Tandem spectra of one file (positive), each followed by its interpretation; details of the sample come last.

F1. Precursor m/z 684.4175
strong (>30%): 289.2523 [C20H33O+] 307.2628 [C20H35O2+] 325.2732 [C20H37O3+]
medium (5-30%): 93.0703 [C7H9+] 95.0858 [C7H11+] 121.1013 [C9H13+] 123.1170 [C9H15+] 149.1326 [C11H17+] 271.2416 [C20H31+] 295.2627 [C19H35O2+]
Which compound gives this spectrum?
Best ion formula, uncertain: C32H62NO14+. Elutes at 5.3 min.

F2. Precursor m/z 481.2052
strong (>30%): 481.2039 [C22H34NaO10+ (precursor)]
medium (5-30%): 289.0525 [C9H14NaO9+] 437.2135 [C21H34NaO8+]
weak (<5%): 87.9464 127.0397 [C6H7O3+] 132.1250 175.1477 [C13H19+] 319.0457 335.0012 335.0344
Best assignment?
C22H34NaO10+; most likely C22H34O10 as [M+Na]+. No structure assigned. This scan alone may not settle the call. Elutes at 5.3 min.
Chance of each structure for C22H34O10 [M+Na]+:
CC1=CC(=O)CC(C)(C)C1CCC(C)OC1OC(COC(=O)CC(=O)O)C(O)C(O)C1O (0.15)
other (0.85)

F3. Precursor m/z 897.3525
strong (>30%): 897.3483 [C44H58NaO18+ (precursor)]
medium (5-30%): 82.9003 189.0521 [C9H10NaO3+] 335.0021 335.0363 416.1435 [C20H25NaO8+•] 444.1750 [C22H29NaO8+•] 457.1828 [C23H30NaO8+] 670.2601
weak (<5%): 621.3831
What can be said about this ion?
C44H58NaO18+; most likely C44H58O18 as [M+Na]+. No structure assigned. Elutes at 5.3 min.
Chance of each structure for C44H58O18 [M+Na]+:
COc1cc(C(O)C(CO)Oc2c(OC)cc(CC(CO)C(CO)Cc3cc(OC)c(OC(CO)C(O)c4cc(OC)c(O)c(OC)c4)c(OC)c3)cc2OC)cc(OC)c1O (in silico) (0.19)
other (0.81)

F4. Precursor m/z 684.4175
strong (>30%): 289.2524 [C20H33O+] 307.2627 [C20H35O2+] 325.2732 [C20H37O3+]
medium (5-30%): 81.0704 [C6H9+] 93.0703 [C7H9+] 109.1015 [C8H13+] 123.1169 [C9H15+] 149.1325 [C11H17+] 271.2409 295.2627 [C19H35O2+]
Identity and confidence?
Best ion formula, uncertain: C32H62NO14+. Elutes at 5.3 min.

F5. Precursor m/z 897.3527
strong (>30%): 897.3497 [C44H58NaO18+ (precursor)]
medium (5-30%): 189.0525 [C9H10NaO3+] 335.0036 416.1432 [C20H25NaO8+•] 444.1744 [C22H29NaO8+•] 457.1816 488.1992 [C33H28O4+•] 670.2580 [C33H43NaO13+•]
weak (<5%): 335.0372 [C13H12NaO9+] 471.2016 [C26H31O8+]
Best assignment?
C44H58NaO18+; most likely C44H58O18 as [M+Na]+. No structure assigned. Elutes at 5.3 min.
Chance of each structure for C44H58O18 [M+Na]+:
COc1cc(C(O)C(CO)Oc2c(OC)cc(CC(CO)C(CO)Cc3cc(OC)c(OC(CO)C(O)c4cc(OC)c(O)c(OC)c4)c(OC)c3)cc2OC)cc(OC)c1O (in silico) (0.19)
other (0.81)

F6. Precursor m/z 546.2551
strong (>30%): 85.0288 [C4H5O2+] 103.0395 [C4H7O3+] 127.0389 [C6H7O3+] 145.0494 [C6H9O4+] 163.0602 [C6H11O5+] 195.1012 [C11H15O3+]
medium (5-30%): 97.0289 [C5H5O2+] 271.0801 289.0905 546.2541 [C25H40NO12+ (precursor)]
What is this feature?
Best ion formula, uncertain: C25H40NO12+. This ion alone may not settle the call. Elutes at 5.3 min.

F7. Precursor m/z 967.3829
strong (>30%): 458.1706 [C26H24N3O5+] 611.2487 773.2982 [C34H49N2O18+]
medium (5-30%): 204.0657 [C11H10NO3+] 325.1167 357.1447 [C19H21N2O5+] 446.1720 [C25H24N3O5+] 490.1969 [C27H28N3O6+] 569.2413 [C19H41N2O17+] 643.2720 [C29H43N2O14+]
Annotation?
C47H59N4O18+; most likely C47H58N4O18 as [M+H]+. No structure assigned. Elutes at 5.3 min.
Chance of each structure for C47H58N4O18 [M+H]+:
C=CC1=C(C)C(=Cc2[nH]c(C3c4[nH]c(Cc5[nH]c(C=O)c(C)c5CCOC5OC(CO)C(O)C(O)C5O)c(C)c4C(=O)C3C(=O)OC)c(CCC(=O)OC3OC(CO)C(O)C(O)C3O)c2C)NC1=O (in silico) (0.16)
other (0.84)

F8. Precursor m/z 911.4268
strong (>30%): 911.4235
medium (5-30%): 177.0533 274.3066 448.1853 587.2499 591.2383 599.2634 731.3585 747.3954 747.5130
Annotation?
Best ion formula, uncertain: C43H68NaO19+. This ion alone may not settle the call. Elutes at 5.4 min.

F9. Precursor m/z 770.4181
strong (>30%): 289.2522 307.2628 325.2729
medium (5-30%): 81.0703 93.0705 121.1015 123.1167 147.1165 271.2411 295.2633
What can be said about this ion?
Low-mass fragments fit 147.1165 C11H15+, 123.1167 C9H15+, 121.1015 C9H13+, 81.0703 C6H9+. Elutes at 5.4 min.

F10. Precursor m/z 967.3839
strong (>30%): 458.1709 [C26H24N3O5+] 611.2485 773.3038
medium (5-30%): 204.0649 [C11H10NO3+] 325.1176 [C18H17N2O4+] 335.0115 335.0488 446.1704 [C25H24N3O5+] 593.2323 [C25H39NO15+•] 643.2793
Best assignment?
C47H59N4O18+; most likely C47H58N4O18 as [M+H]+. No structure assigned. Elutes at 5.5 min.
Chance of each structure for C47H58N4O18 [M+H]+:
C=CC1=C(C)C(=Cc2[nH]c(C3c4[nH]c(Cc5[nH]c(C=O)c(C)c5CCOC5OC(CO)C(O)C(O)C5O)c(C)c4C(=O)C3C(=O)OC)c(CCC(=O)OC3OC(CO)C(O)C(O)C3O)c2C)NC1=O (in silico) (0.16)
other (0.84)

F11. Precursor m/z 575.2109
strong (>30%): 413.1599 [C23H25O7+] 575.2098 [C27H36NaO12+ (precursor)]
medium (5-30%): 175.0370 [C8H8NaO3+] 207.0647 [C11H11O4+] 216.0764 [C11H13NaO3+•] 365.1230 [C18H21O8+]
weak (<5%): 114.0647
What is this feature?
C27H36NaO12+; most likely C27H36O12 as [M+Na]+. No structure assigned. Likely class: Lignan glycosides. This scan alone may not settle the call. Elutes at 5.5 min.
Chance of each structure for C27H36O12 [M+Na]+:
C=CCc1cc(OC)c(OC(CO)C(O)c2ccc(OC3OC(CO)C(O)C(O)C3O)c(OC)c2)c(OC)c1 (in silico) (0.13)
COCC=Cc1ccc(OC(CO)C(O)c2ccc(OC3OC(CO)C(O)C(O)C3O)c(OC)c2)c(OC)c1 (0.11)
other (0.76)

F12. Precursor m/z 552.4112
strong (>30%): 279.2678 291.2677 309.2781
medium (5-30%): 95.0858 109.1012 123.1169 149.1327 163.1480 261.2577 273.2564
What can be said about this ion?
Low-mass fragments fit 163.1480 C12H19+, 149.1327 C11H17+, 123.1169 C9H15+, 109.1012 C8H13+, 95.0858 C7H11+. Elutes at 5.6 min.

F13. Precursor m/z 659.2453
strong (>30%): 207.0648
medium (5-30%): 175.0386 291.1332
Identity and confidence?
Formula candidates: C32H39N2O13+, score 0.10. Elutes at 5.6 min.

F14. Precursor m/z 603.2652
strong (>30%): 127.0390 [C6H7O3+] 211.1690 [C13H23O2+]
medium (5-30%): 85.0289 [C4H5O2+] 97.0287 [C5H5O2+] 109.0286 [C6H5O2+] 145.0493 [C6H9O4+] 175.1483 [C13H19+] 193.1585 [C13H21O+] 213.0388 [C9H9O6+] 231.0494 [C9H11O7+]
What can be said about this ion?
Best ion formula, uncertain: C28H43O14+. This ion alone may not settle the call. Elutes at 5.7 min.

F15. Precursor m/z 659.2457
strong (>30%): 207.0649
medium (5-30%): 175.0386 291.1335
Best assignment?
Unassigned. Elutes at 5.7 min.

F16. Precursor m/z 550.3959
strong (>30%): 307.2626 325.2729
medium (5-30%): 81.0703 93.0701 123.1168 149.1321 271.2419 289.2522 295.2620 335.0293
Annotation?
Low-mass fragments fit 149.1321 C11H17+, 123.1168 C9H15+, 93.0701 C7H9+, 81.0703 C6H9+. Elutes at 5.7 min.

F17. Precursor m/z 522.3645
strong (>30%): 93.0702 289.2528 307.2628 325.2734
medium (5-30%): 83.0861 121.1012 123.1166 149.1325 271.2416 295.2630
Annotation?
Low-mass fragments fit 149.1325 C11H17+, 123.1166 C9H15+, 121.1012 C9H13+, 93.0702 C7H9+. Elutes at 5.7 min.

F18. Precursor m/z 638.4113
strong (>30%): 291.2677 [C20H35O+] 309.2784 [C20H37O2+]
medium (5-30%): 89.0600 [C4H9O2+] 109.1015 [C8H13+] 111.1168 [C8H15+] 123.1169 [C9H15+] 149.1326 [C11H17+] 163.1478 [C12H19+] 273.2568 [C20H33+] 279.2676 [C19H35O+]
Which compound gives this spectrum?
Best ion formula, uncertain: C31H60NO12+. Elutes at 5.8 min.

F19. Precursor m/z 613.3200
strong (>30%): 289.0525 [C9H14NaO9+] 569.3288 [C28H50NaO10+] 613.3186 [C29H50NaO12+ (precursor)]
medium (5-30%): 245.0629 [C8H14NaO7+] 347.2551 [C20H36NaO3+] 365.2658 [C20H38NaO4+] 527.3190 [C26H48NaO9+]
What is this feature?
C29H50NaO12+; most likely C29H50O12 as [M+Na]+. No structure assigned. Elutes at 5.9 min.

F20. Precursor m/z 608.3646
strong (>30%): 93.0703 [C7H9+] 289.2524 [C20H33O+] 307.2626 [C20H35O2+] 325.2734 [C20H37O3+]
medium (5-30%): 95.0857 [C7H11+] 121.1014 [C9H13+] 123.1169 [C9H15+] 149.1324 [C11H17+] 271.2416 [C20H31+] 295.2615
Best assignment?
Best ion formula, uncertain: C29H54NO12+. Elutes at 5.9 min.

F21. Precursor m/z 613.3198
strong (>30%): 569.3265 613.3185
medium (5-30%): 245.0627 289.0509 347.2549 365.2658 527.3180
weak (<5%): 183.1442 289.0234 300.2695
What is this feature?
C29H50NaO12+; most likely C29H50O12 as [M+Na]+. No structure assigned. Elutes at 5.9 min.

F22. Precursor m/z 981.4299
strong (>30%): 715.3655 [C37H56NaO12+] 937.4381 [C45H70NaO19+] 981.4276 [C46H70NaO21+ (precursor)]
medium (5-30%): 733.3762 [C37H58NaO13+] 895.4344 [C45H67O18+]
Best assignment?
Best ion formula, uncertain: C46H70NaO21+. Elutes at 6.0 min.

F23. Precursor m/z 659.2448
strong (>30%): 207.0649 [C11H11O4+]
medium (5-30%): 175.0385 [C10H7O3+] 291.1333
Annotation?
Best ion formula, uncertain: C30H45KNaO12+. This ion alone may not settle the call. Elutes at 6.0 min.

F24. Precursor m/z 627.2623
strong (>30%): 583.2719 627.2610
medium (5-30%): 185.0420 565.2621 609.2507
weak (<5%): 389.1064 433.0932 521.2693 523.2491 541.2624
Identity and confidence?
Losses from the precursor: H2O to 609.2507, CO2 to 583.2719. Elutes at 6.2 min.

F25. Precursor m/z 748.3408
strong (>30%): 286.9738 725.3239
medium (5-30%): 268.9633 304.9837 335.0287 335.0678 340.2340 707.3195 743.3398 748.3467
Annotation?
Unassigned. Elutes at 6.3 min.

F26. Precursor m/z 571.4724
strong (>30%): 571.4716 [C37H63O4+ (precursor)]
medium (5-30%): 69.0705 [C5H9+] 81.0703 [C6H9+] 83.0860 [C6H11+] 93.0702 [C7H9+] 95.0858 [C7H11+] 97.1014 [C7H13+] 107.0857 [C8H11+] 121.1010 [C9H13+] 335.0556
Best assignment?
Best ion formula, uncertain: C37H63O4+. Elutes at 6.5 min.

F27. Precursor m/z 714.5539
strong (>30%): 262.2525 [C18H32N+] 573.4875 [C37H65O4+]
medium (5-30%): 250.2528 [C17H32N+] 271.7641 280.2641 [C18H34NO+] 335.0216 335.0598 372.0221 516.4765 [C34H62NO2+] 534.4886 [C34H64NO3+]
What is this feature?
Tentatively the lipid HexCer 34:2;O3 (C40H75NO9, [M+H]+). Elutes at 6.5 min.

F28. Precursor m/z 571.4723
strong (>30%): 83.0860 [C6H11+] 97.1015 [C7H13+] 571.4720 [C37H63O4+ (precursor)]
medium (5-30%): 69.0704 [C5H9+] 81.0702 [C6H9+] 93.0702 [C7H9+] 95.0857 [C7H11+] 121.1011 [C9H13+] 135.1163 [C10H15+] 335.0475
Annotation?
Best ion formula, uncertain: C37H63O4+. Elutes at 6.5 min.

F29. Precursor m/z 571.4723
strong (>30%): 97.1014 [C7H13+] 571.4706 [C37H63O4+ (precursor)]
medium (5-30%): 69.0705 [C5H9+] 79.0548 [C6H7+] 81.0703 [C6H9+] 83.0859 [C6H11+] 93.0703 [C7H9+] 95.0858 [C7H11+] 121.1008 [C9H13+] 135.1164 [C10H15+]
Identity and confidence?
Best ion formula, uncertain: C37H63O4+. Elutes at 6.5 min.

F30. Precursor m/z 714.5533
strong (>30%): 262.2526 [C18H32N+] 573.4875 [C37H65O4+]
medium (5-30%): 109.1015 [C8H13+] 245.2262 [C18H29+] 250.2524 [C17H32N+] 272.2565 334.9775 516.4739 518.4937 [C34H64NO2+] 534.4867 [C34H64NO3+]
Identity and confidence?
Tentatively the lipid HexCer 34:2;O3 (C40H75NO9, [M+H]+). Elutes at 6.5 min.

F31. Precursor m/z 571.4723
strong (>30%): 83.0860 [C6H11+] 97.1015 [C7H13+] 571.4730 [C37H63O4+ (precursor)]
medium (5-30%): 57.0706 [C4H9+] 69.0705 [C5H9+] 81.0704 [C6H9+] 93.0701 [C7H9+] 95.0858 [C7H11+] 121.1013 [C9H13+] 135.1168 [C10H15+]
Identity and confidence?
Best ion formula, uncertain: C37H63O4+. Elutes at 6.6 min.

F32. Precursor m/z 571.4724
strong (>30%): 97.1015 [C7H13+] 571.4724 [C37H63O4+ (precursor)]
medium (5-30%): 55.0550 [C4H7+] 67.0550 [C5H7+] 69.0705 [C5H9+] 81.0702 [C6H9+] 83.0863 [C6H11+] 111.1169 [C8H15+] 121.1013 [C9H13+] 335.0580
Best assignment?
Best ion formula, uncertain: C37H63O4+. Elutes at 6.6 min.

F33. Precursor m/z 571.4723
strong (>30%): 83.0860 [C6H11+] 97.1014 [C7H13+] 571.4710 [C37H63O4+ (precursor)]
medium (5-30%): 69.0706 [C5H9+] 71.0862 [C5H11+] 81.0704 [C6H9+] 93.0703 [C7H9+] 95.0858 [C7H11+] 109.1013 [C8H13+] 121.1014 [C9H13+]
Which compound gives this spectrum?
Best ion formula, uncertain: C37H63O4+. Elutes at 6.6 min.

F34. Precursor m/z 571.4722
strong (>30%): 83.0860 [C6H11+] 97.1014 [C7H13+] 571.4719 [C37H63O4+ (precursor)]
medium (5-30%): 67.0548 [C5H7+] 69.0704 [C5H9+] 71.0861 [C5H11+] 81.0702 [C6H9+] 93.0702 [C7H9+] 95.0859 [C7H11+] 121.1010 [C9H13+]
Best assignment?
Best ion formula, uncertain: C37H63O4+. Elutes at 6.6 min.

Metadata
Organism or sample type: Iris sibirica
Acquired on: Orbitrap Fusion
Material: leaf
Setting: botanical garden, adult live plants
Dataset: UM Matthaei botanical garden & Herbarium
